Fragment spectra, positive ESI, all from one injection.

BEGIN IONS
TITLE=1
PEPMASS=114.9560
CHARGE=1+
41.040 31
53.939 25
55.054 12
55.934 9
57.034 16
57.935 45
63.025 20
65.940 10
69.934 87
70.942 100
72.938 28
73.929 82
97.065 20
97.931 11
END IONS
Losses from the precursor: CH3NO to 69.934.

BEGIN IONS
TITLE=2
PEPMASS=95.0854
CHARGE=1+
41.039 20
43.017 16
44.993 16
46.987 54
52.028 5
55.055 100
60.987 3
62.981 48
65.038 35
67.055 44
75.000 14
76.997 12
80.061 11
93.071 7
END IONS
Ion formula probably C7H11+. The call may need more than this one scan. (p = 0.84).
Fragment ions: 41.039 C3H5+; 55.055 C4H7+; 65.038 C5H5+; 67.055 C5H7+

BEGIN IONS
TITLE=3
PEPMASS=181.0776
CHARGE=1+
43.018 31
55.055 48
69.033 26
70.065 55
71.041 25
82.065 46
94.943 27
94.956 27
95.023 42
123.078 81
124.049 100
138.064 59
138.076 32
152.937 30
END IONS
By mass alone: 82.065 C5H8N+, 70.065 C4H8N+.

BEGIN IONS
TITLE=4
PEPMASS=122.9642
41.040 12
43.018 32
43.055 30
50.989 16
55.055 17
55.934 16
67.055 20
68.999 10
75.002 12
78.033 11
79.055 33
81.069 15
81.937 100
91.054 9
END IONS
Unknown.

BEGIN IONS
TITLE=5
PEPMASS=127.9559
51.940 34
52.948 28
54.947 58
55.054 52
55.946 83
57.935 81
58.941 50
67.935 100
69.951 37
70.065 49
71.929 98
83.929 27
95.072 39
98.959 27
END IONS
Likely inorganic or metal-containing ion. (p = 0.65).

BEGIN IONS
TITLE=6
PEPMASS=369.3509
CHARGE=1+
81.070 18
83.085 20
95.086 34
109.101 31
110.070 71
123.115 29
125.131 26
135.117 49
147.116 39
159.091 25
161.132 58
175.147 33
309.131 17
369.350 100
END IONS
By mass alone: 161.132 C12H17+, 159.091 C10H11N2+, 147.116 C11H15+, 135.117 C10H15+, 109.101 C8H13+, 95.086 C7H11+, 83.085 C6H11+, 81.070 C6H9+.

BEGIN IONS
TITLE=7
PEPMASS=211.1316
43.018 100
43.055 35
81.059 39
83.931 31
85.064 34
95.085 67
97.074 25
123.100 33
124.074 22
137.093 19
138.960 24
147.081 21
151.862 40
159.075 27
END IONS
By mass alone: 43.055 C3H7+, 43.018 C2H3O+.

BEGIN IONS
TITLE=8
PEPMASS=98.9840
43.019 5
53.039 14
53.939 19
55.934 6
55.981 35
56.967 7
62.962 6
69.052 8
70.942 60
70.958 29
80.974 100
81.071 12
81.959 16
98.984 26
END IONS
Likely inorganic or metal-containing ion. (p = 0.80).

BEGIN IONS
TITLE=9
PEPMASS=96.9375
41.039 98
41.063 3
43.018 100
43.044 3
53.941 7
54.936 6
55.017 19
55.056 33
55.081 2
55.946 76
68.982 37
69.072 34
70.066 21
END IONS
Unassigned.

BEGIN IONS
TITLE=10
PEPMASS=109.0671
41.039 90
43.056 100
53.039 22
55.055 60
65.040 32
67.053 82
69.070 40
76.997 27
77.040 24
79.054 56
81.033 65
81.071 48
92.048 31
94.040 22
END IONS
Losses from the precursor: CH4O to 77.040.

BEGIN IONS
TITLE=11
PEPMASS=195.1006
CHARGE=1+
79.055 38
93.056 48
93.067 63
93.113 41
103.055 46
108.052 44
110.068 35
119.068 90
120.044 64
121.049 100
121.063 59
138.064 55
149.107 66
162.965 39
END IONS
By mass alone: 149.107 C9H13N2+.

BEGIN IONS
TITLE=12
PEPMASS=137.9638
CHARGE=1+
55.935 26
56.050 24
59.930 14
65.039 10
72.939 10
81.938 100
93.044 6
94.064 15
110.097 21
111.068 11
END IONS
Likely inorganic or metal-containing ion. (p = 0.80).

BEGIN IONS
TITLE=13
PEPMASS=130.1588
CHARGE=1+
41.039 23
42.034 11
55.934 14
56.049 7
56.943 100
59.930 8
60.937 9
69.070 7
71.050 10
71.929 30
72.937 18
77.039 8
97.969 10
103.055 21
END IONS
Ion formula probably C8H20N+. The call may need more than this one scan. Some main peaks are unassigned, so the spectrum may be mixed.

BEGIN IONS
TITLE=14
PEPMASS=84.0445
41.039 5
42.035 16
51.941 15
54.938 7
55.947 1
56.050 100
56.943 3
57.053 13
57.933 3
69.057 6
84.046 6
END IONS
Ion formula probably C4H6NO+. The call may need more than this one scan. (p = 0.84).
Fragment ions: 41.039 C3H5+; 56.050 C3H6N+

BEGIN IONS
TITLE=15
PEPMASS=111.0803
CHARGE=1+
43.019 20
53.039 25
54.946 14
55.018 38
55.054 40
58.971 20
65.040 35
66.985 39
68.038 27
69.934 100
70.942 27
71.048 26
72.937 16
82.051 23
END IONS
Likely formula C7H10O ([M+H]+, ion C7H11O+). Some main peaks are unassigned, so the spectrum may be mixed.

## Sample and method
Organism: Homo sapiens
Instrument: 6545 Q-TOF LC/MS
Title: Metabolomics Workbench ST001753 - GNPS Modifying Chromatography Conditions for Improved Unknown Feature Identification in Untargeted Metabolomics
